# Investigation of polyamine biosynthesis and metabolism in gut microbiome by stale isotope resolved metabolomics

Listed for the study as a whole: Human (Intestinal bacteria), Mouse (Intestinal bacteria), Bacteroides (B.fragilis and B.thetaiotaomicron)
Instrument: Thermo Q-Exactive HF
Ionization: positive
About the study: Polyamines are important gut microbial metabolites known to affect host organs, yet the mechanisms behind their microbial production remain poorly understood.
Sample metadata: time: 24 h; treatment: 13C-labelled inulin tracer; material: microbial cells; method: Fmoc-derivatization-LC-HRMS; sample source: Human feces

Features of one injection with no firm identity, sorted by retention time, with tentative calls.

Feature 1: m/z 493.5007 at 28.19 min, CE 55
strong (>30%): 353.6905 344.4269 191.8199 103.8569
Reads as inorganic or metal-containing ion. Estimated probability 0.65.

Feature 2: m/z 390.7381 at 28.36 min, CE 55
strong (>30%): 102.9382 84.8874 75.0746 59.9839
Reads as inorganic or metal-containing ion. Estimated probability 0.65.

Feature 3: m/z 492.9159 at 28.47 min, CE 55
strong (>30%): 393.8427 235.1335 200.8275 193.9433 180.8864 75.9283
Reads as inorganic or metal-containing ion. Estimated probability 0.65.

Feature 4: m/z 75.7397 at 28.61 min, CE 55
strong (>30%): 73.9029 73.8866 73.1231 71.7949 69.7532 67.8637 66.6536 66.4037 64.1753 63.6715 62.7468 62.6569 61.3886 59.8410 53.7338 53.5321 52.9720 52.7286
Reads as inorganic or metal-containing ion. Estimated probability 0.65.

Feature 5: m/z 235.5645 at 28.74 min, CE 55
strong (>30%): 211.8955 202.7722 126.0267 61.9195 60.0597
Reads as inorganic or metal-containing ion. Estimated probability 0.65.

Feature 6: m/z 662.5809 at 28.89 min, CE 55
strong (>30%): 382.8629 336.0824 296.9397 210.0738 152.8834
Reads as inorganic or metal-containing ion. Estimated probability 0.65.

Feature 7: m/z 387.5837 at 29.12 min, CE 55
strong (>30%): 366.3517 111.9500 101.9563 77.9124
Reads as inorganic or metal-containing ion. Estimated probability 0.65.

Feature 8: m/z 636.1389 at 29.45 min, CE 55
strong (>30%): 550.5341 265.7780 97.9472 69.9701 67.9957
Reads as inorganic or metal-containing ion. Estimated probability 0.65.

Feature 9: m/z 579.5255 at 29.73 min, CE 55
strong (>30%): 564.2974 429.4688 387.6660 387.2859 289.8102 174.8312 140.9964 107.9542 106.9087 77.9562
Reads as inorganic or metal-containing ion. Estimated probability 0.65.

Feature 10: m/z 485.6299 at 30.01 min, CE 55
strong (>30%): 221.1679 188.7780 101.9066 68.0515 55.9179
Reads as inorganic or metal-containing ion. Estimated probability 0.65.

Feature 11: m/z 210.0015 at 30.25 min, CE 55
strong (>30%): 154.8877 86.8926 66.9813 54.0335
Reads as inorganic or metal-containing ion. Estimated probability 0.65.

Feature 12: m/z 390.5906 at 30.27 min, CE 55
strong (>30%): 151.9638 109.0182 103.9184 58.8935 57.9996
Reads as inorganic or metal-containing ion. Estimated probability 0.65.

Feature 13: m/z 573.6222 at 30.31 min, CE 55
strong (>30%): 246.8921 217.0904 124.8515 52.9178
Reads as inorganic or metal-containing ion. Estimated probability 0.65.

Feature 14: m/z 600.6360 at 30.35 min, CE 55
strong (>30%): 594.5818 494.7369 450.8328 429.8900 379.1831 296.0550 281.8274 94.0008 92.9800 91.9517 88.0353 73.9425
Reads as inorganic or metal-containing ion. Estimated probability 0.65.

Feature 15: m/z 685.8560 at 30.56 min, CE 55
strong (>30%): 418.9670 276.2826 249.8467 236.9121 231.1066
Reads as inorganic or metal-containing ion. Estimated probability 0.65.

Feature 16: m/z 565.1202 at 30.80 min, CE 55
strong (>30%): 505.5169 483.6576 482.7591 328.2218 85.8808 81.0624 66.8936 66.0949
Reads as inorganic or metal-containing ion. Estimated probability 0.65.

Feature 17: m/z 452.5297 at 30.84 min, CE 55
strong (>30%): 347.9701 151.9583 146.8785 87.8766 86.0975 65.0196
Reads as inorganic or metal-containing ion. Estimated probability 0.65.

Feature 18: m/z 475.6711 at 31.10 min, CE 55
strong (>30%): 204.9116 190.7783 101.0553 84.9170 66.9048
Reads as inorganic or metal-containing ion. Estimated probability 0.65.

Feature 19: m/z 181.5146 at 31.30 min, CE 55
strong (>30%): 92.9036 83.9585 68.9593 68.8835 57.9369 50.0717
Reads as inorganic or metal-containing ion. Estimated probability 0.65.

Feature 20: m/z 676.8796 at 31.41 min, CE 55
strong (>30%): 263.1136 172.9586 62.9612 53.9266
Reads as inorganic or metal-containing ion. Estimated probability 0.65.

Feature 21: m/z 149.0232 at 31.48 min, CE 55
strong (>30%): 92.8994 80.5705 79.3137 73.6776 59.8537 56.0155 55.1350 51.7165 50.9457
Tentative composition C8H5O3+. Much of the strong signal is not assigned to this ion.

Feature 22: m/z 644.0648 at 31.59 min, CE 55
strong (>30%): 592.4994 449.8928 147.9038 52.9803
Reads as inorganic or metal-containing ion. Estimated probability 0.65.

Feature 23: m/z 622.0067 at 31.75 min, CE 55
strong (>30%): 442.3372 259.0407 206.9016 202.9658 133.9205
Reads as inorganic or metal-containing ion. Estimated probability 0.65.

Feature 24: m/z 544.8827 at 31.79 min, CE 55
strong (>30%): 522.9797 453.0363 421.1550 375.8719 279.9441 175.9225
Reads as inorganic or metal-containing ion. Estimated probability 0.65.

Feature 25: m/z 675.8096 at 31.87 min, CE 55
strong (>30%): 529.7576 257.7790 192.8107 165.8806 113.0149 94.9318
Reads as inorganic or metal-containing ion. Estimated probability 0.65.

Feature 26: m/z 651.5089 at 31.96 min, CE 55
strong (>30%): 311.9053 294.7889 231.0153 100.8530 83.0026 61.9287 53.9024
Reads as inorganic or metal-containing ion. Estimated probability 0.65.

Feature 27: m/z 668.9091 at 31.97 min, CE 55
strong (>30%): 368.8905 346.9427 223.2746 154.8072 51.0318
Reads as inorganic or metal-containing ion. Estimated probability 0.65.
